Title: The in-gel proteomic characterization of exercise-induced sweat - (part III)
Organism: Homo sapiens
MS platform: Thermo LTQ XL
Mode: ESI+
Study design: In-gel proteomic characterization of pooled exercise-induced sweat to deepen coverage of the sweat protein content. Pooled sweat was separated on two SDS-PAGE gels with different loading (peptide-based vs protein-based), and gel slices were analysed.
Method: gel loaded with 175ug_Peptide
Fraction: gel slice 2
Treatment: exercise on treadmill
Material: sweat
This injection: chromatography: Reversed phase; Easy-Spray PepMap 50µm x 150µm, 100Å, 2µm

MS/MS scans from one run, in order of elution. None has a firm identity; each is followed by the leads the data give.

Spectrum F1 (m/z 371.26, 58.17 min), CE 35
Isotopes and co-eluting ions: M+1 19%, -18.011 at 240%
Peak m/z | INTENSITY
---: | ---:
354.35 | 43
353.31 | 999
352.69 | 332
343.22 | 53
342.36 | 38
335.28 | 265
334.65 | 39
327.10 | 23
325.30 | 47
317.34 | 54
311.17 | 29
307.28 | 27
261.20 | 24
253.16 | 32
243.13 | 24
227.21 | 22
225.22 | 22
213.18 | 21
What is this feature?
Ion formula probably C24H35O3+. The call may need more than this one scan.

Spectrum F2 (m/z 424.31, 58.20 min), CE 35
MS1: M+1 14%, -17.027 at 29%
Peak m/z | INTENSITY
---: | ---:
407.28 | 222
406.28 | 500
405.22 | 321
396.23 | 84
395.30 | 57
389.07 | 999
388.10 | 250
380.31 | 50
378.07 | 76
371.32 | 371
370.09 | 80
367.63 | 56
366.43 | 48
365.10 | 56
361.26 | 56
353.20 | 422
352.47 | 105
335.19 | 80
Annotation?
Ion formula probably C24H42NO5+. The call may need more than this one scan.

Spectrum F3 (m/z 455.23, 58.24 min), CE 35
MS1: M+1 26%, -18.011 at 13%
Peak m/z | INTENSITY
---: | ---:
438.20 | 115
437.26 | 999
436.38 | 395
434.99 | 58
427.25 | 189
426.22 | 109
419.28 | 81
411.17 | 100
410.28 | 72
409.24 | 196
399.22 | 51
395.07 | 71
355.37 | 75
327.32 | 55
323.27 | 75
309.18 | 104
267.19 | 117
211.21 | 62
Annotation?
Ion formula probably C21H36NaO9+. The call may need more than this one scan.

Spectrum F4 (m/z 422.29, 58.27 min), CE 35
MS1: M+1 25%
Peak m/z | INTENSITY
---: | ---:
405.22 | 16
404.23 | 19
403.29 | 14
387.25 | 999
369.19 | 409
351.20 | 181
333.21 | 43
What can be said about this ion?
Ion formula probably C24H40NO5+. The call may need more than this one scan. Estimated probability 0.76.
Candidates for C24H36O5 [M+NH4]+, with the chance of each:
- 3a-7,12-diketo-cholanic-acid, CC(CCC(=O)O)C1CCC2C3C(=O)CC4CC(O)CCC4(C)C3CC(=O)C12C, p=34%
- something else, p=66%

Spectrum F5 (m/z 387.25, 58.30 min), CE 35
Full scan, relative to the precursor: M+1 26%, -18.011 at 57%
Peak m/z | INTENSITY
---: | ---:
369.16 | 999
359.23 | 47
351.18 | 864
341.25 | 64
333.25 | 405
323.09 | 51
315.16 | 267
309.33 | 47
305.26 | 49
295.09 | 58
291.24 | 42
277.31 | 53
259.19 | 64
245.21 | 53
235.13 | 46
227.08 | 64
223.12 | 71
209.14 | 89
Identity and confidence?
Ion formula probably C24H35O4+. The call may need more than this one scan.

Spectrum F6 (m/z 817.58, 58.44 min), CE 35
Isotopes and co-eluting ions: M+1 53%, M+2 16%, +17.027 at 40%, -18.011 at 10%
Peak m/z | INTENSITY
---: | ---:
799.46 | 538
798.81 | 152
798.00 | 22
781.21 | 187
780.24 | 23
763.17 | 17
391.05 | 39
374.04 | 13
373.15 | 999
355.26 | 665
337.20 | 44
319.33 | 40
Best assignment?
Ion formula probably C48H81O10+. The call may need more than this one scan.

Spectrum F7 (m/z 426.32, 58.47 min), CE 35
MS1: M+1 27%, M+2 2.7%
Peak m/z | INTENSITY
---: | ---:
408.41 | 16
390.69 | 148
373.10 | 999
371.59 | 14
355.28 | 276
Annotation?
Ion formula probably C24H44NO5+. The call may need more than this one scan.

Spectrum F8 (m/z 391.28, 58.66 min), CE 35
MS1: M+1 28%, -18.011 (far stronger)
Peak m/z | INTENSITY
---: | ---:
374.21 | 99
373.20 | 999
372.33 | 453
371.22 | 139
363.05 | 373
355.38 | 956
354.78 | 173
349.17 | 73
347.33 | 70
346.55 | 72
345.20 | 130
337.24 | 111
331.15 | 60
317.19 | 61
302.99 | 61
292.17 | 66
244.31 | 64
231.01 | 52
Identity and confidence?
Ion formula probably C24H39O4+. The call may need more than this one scan.
